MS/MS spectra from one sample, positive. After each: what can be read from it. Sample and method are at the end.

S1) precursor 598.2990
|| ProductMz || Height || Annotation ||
|| 143.0699 || 100 || C7H11O3+ ||
|| 173.0956 || 44 || C12H13O+ ||
|| 191.1060 || 5 || C12H15O2+ ||
|| 211.0959 || 16 || C11H15O4+ ||
|| 259.1319 || 8 || C16H19O3+ ||
|| 277.1423 || 12 || C16H21O4+ ||
|| 305.1523 || 6 || C21H21O2+ ||
|| 495.2362 || 5 || C29H35O7+ ||
ID: [M+NH4]+ of C33H40O9; best candidate, uncertain: C=C(C)C(=O)OCC(O)COc1ccc(C(C)(C)c2ccc(OCC(COC(=O)C(=C)C)OC(=O)C(=C)C)cc2)cc1. Likely class: Benzene and substituted derivatives. It comes off at 6.0 min.
Candidates for C33H40O9 [M+NH4]+, with the chance of each: 0.70 C=C(C)C(=O)OCC(O)COc1ccc(C(C)(C)c2ccc(OCC(COC(=O)C(=C)C)OC(=O)C(=C)C)cc2)cc1; 0.05 C=C(C)OC(=O)CC(O)COc1ccc(C(C)(C)c2ccc(OCC(COC(=O)C(=C)C)OC(=O)C(=C)C)cc2)cc1; 0.25 not listed

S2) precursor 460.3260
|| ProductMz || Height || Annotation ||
|| 81.0699 || 8 || C6H9+ ||
|| 83.0854 || 94 || C6H11+ ||
|| 87.0439 || 12 || C4H7O2+ ||
|| 97.1009 || 21 || C7H13+ ||
|| 111.0801 || 16 || C7H11O+ ||
|| 113.0594 || 19 || C6H9O2+ ||
|| 119.0852 || 3 ||  ||
|| 129.0906 || 100 || C7H13O2+ ||
|| 139.1476 || 10 || C10H19+ ||
|| 157.0856 || 11 || C8H13O3+ ||
|| 164.0701 || 4 || C9H10NO2+ ||
|| 169.0487 || 6 || C8H9O4+ ||
|| 173.1167 || 19 || C9H17O3+ ||
|| 201.1116 || 67 || C10H17O4+ ||
|| 225.1846 || 15 || C14H25O2+ ||
|| 330.1685 || 4 ||  ||
|| 381.2622 || 4 ||  ||
|| 425.2885 || 32 || C24H41O6+ (loss of H2O + NH3) ||
ID: Tentative composition C24H46NO7+. A better scan would help confirm this. It comes off at 6.0 min.

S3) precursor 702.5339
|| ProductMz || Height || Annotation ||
|| 87.0439 || 11 || C4H7O2+ ||
|| 89.0595 || 100 || C4H9O2+ ||
|| 113.0594 || 4 || C6H9O2+ ||
|| 133.0855 || 70 || C6H13O3+ ||
|| 177.1117 || 22 || C8H17O4+ ||
|| 221.1379 || 4 ||  ||
|| 283.1739 || 3 ||  ||
|| 503.3053 || 12 || C22H47O12+ ||
ID: Tentative composition C35H76NO12+. It comes off at 5.9 min.
Candidates for C35H72O12 [M+NH4]+, with the chance of each: 0.41 CCCCCCCCCCCCCOCCOCCOCCOCCOCCOCCOCCOCCOCCOCCOCCO; 0.59 not listed

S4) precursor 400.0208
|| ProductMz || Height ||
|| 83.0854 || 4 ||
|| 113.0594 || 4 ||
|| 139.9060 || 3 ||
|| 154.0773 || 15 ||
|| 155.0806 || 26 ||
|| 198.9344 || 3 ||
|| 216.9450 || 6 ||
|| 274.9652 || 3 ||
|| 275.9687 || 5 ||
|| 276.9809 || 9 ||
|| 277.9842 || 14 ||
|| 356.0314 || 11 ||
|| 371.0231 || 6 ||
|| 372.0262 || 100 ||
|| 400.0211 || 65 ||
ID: Losses from the precursor: CO to 372.0262, CO2 to 356.0314. Low-mass fragments fit 155.0806 C7H11N2O2+. No formula scored well. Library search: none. It comes off at 6.0 min.

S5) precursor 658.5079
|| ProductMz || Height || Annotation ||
|| 87.0439 || 7 || C4H7O2+ ||
|| 89.0595 || 100 || C4H9O2+ ||
|| 131.0698 || 3 ||  ||
|| 133.0855 || 71 || C6H13O3+ ||
|| 177.1118 || 21 || C8H17O4+ ||
|| 221.1378 || 3 ||  ||
|| 459.2787 || 16 || C20H43O11+ ||
ID: C33H72NO11+; most likely C33H68O11 as [M+NH4]+. No structure assigned. Likely class: Organooxygen compounds. It comes off at 6.0 min.
Candidates for C33H68O11 [M+NH4]+, with the chance of each: 0.23 C13-Alcohol-10-ethoxylate, CCCCCCCCCCCCCOCCOCCOCCOCCOCCOCCOCCOCCOCCOCCO; 0.20 CCCCCCCCCCCC(C)OCCOCCOCCOCCOCCOCCOCCOCCOCCOCCO; 0.05 CC(C)CCCCCCCCCCOCCOCCOCCOCCOCCOCCOCCOCCOCCOCCO; 0.52 not listed

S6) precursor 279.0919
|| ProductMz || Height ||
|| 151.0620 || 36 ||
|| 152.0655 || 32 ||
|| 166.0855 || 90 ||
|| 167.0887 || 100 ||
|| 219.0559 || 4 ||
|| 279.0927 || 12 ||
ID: Tentative composition C18H16OP+. The call may need more than this one scan. Some main peaks are unassigned, so the spectrum may be mixed. It comes off at 6.3 min.

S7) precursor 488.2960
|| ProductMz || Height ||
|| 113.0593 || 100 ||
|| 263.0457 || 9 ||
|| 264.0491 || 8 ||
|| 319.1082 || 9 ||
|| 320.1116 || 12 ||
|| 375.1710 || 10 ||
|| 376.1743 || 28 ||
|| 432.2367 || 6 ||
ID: Low-mass fragments fit 113.0593 C6H9O2+. Candidate ion formulas, none certain: C21H47NO9P+, score 0.40. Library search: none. It comes off at 6.0 min.

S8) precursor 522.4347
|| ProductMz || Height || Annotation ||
|| 80.0544 || 13 ||  ||
|| 83.0854 || 6 || C6H11+ ||
|| 87.0439 || 12 || C4H7O2+ ||
|| 89.0595 || 100 ||  ||
|| 90.0627 || 9 ||  ||
|| 102.0673 || 12 ||  ||
|| 113.0594 || 4 ||  ||
|| 124.0805 || 5 ||  ||
|| 131.0701 || 4 ||  ||
|| 133.0855 || 57 ||  ||
|| 134.0888 || 10 ||  ||
|| 145.1219 || 67 || C8H17O2+ ||
|| 155.0978 || 6 ||  ||
|| 177.1116 || 21 ||  ||
|| 199.1248 || 6 ||  ||
|| 221.1377 || 8 ||  ||
|| 406.7489 || 3 ||  ||
|| 447.3449 || 7 ||  ||
ID: Tentative composition C28H60NO7+. It comes off at 6.1 min.

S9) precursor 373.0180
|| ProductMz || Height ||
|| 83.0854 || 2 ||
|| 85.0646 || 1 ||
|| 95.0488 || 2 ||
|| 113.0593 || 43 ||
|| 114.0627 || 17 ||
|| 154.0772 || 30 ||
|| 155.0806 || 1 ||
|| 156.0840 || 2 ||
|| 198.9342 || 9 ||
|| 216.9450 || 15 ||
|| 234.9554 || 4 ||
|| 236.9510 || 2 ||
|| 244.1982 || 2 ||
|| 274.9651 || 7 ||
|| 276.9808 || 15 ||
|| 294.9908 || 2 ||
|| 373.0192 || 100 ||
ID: Likely inorganic or metal-containing ion. It comes off at 5.9 min.

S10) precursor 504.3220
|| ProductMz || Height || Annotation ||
|| 263.0455 || 20 || C13H12O4P+ ||
|| 319.1080 || 42 || C17H20O4P+ ||
|| 375.1707 || 100 || C21H28O4P+ ||
|| 431.2329 || 46 || C25H36O4P+ (loss of C4H11N) ||
|| 487.2953 || 27 || C29H44O4P+ (loss of NH3) ||
ID: [M+NH4]+ of C29H43O4P; best candidate, uncertain: CC(C)(C)c1cc2c(c(C(C)(C)C)c1)OP(=O)(O)Oc1c(cc(C(C)(C)C)cc1C(C)(C)C)C2. It comes off at 6.1 min.
Candidates for C29H43O4P [M+NH4]+, with the chance of each: 0.63 CC(C)(C)c1cc2c(c(C(C)(C)C)c1)OP(=O)(O)Oc1c(cc(C(C)(C)C)cc1C(C)(C)C)C2; 0.37 not listed

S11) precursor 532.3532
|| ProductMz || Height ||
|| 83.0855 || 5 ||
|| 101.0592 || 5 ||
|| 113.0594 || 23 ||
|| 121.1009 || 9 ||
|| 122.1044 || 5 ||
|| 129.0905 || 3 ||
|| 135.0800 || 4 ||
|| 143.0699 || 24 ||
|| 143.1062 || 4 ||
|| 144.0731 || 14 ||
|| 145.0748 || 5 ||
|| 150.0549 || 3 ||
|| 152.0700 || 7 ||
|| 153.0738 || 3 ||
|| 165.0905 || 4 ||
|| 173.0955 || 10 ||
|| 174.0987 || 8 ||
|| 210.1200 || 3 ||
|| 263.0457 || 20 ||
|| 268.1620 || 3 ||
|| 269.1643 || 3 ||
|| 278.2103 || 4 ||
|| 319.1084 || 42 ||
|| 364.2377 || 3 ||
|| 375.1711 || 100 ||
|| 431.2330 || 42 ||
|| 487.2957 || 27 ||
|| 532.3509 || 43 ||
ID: Losses from the precursor: C2H7N to 487.2957. Candidate ion formulas, none certain: C31H51NO4P+, score 0.75. Top candidate: [M+H]+ of C31H50NO4P. Assuming C31H51NO4P+: fragment formulas: 487.2957 C29H44O4P+, 431.2330 C25H36O4P+, 375.1711 C21H28O4P+, 319.1084 C17H20O4P+, 263.0457 C13H12O4P+, 173.0955 C12H13O+, 121.1009 C9H13+, 83.0855 C6H11+. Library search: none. It comes off at 6.3 min.

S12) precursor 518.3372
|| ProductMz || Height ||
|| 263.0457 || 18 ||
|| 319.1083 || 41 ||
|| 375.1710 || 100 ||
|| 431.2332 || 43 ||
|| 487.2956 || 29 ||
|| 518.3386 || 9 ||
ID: Losses from the precursor: CH5N to 487.2956. Candidate ion formulas, none certain: C30H49NO4P+, score 0.49. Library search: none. It comes off at 6.0 min.

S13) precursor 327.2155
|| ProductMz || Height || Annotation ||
|| 75.0441 || 4 || C3H7O2+ ||
|| 81.0699 || 5 || C6H9+ ||
|| 83.0855 || 100 || C6H11+ ||
|| 85.0283 || 31 || C4H5O2+ ||
|| 87.0439 || 25 || C4H7O2+ ||
|| 97.1010 || 37 || C7H13+ ||
|| 103.0387 || 10 || C4H7O3+ ||
|| 106.0649 || 5 ||  ||
|| 143.0699 || 11 || C7H11O3+ ||
|| 147.0913 || 6 ||  ||
|| 153.0543 || 21 || C8H9O3+ ||
|| 159.0914 || 42 ||  ||
|| 171.0648 || 20 || C8H11O4+ ||
|| 243.1954 || 5 || C14H27O3+ (loss of C4H4O2) ||
|| 309.2049 || 5 || C18H29O4+ (loss of H2O) ||
|| 327.2155 || 86 || C18H31O5+ precursor ||
ID: Tentative composition C18H31O5+. The call may need more than this one scan. It comes off at 5.8 min.

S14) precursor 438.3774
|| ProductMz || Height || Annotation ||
|| 89.0595 || 100 ||  ||
|| 107.0700 || 4 ||  ||
|| 133.0855 || 82 ||  ||
|| 151.0961 || 8 || C6H15O4+ ||
|| 177.1116 || 13 ||  ||
|| 195.1222 || 6 || C8H19O5+ ||
|| 239.1482 || 96 || C10H23O6+ ||
ID: C23H52NO6+; most likely C23H48O6 as [M+NH4]+. No structure assigned. Likely class: Organooxygen compounds. It comes off at 6.1 min.
Candidates for C23H48O6 [M+NH4]+, with the chance of each: 0.20 2-[2-[2-[2-(2-tridecoxyethoxy)ethoxy]ethoxy]ethoxy]ethanol, CCCCCCCCCCCCCOCCOCCOCCOCCOCCO; 0.11 CCCCCCCCCCCC(C)OCCOCCOCCOCCOCCO (in silico); 0.69 not listed

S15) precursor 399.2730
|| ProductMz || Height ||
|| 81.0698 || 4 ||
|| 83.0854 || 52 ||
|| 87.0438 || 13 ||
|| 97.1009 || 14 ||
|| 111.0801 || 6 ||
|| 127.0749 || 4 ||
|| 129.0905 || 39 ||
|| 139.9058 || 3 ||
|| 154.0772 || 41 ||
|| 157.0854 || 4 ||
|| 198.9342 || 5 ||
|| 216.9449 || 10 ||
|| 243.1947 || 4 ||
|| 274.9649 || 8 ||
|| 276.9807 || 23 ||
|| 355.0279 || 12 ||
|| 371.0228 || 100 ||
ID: Low-mass fragments fit 129.0905 C7H13O2+, 111.0801 C7H11O+, 97.1009 C7H13+, 87.0438 C4H7O2+, 83.0854 C6H11+. No formula scored well. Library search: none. It comes off at 5.9 min.

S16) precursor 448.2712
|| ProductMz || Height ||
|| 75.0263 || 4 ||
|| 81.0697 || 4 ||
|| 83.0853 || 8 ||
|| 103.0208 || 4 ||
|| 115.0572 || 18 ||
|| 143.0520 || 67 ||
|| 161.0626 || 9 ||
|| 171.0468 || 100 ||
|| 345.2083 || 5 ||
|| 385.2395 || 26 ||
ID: Candidate ion formulas, none certain: C22H42NO6S+, score 0.86. Top candidate: [M+H]+ of C22H41NO6S. Assuming C22H42NO6S+: peaks explained: 385.2395 C21H37O4S+, 345.2083 C18H33O4S+, 171.0468 C8H11O2S+, 161.0626 C7H13O2S+, 143.0520 C7H11OS+, 115.0572 C6H11S+, 83.0853 C6H11+, 81.0697 C6H9+, 75.0263 C3H7S+. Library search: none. It comes off at 5.9 min.

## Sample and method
Source: Homo sapiens
MS platform: Q Exactive
Material: tooth powder
Clinical group: no disease reported
Extract: methanol-water (1:1)
Method: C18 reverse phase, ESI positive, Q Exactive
Dataset: phase2 1000 teeth
